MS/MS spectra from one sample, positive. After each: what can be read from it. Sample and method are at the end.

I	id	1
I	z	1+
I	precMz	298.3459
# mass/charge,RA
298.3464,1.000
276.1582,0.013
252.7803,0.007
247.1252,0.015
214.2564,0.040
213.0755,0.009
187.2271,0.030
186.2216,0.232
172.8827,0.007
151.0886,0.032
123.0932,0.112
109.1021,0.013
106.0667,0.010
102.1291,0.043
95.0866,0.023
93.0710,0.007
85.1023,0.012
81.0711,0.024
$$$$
The ion is C20H44N+. Likely class: Organonitrogen compounds. A better scan would help confirm this. RT 345 s.
Peak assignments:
  298.3464 C20H44N+ precursor
  186.2216 C12H28N+
  102.1291 C6H16N+
  85.1023 C6H13+

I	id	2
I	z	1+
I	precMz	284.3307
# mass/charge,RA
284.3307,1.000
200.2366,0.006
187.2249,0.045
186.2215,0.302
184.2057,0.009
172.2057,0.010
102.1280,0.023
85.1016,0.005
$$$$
Best ion formula, uncertain: C19H42N+. RT 344 s.
Peak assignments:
  284.3307 C19H42N+ precursor
  186.2215 C12H28N+
  102.1280 C6H16N+

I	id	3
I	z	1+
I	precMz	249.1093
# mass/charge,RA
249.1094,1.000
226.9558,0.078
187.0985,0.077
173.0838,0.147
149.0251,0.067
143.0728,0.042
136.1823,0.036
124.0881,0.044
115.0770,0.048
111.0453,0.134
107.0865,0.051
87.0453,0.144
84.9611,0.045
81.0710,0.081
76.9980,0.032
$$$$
Best ion formula, uncertain: C12H18NaO4+. A better scan would help confirm this. RT 346 s.
Peak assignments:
  249.1094 C12H18NaO4+ precursor
  187.0985 C9H15O4+
  115.0770 C6H11O2+
  111.0453 C6H7O2+
  107.0865 C8H11+
  87.0453 C4H7O2+
  81.0710 C6H9+

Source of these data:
Sample origin: Homo sapiens
Instrument: Q Exactive
Study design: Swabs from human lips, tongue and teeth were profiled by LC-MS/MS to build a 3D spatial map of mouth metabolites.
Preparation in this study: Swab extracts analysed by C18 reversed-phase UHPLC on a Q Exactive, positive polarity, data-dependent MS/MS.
Method: C18 RP-UHPLC, Q Exactive, positive mode
Material: mouth swab
Study: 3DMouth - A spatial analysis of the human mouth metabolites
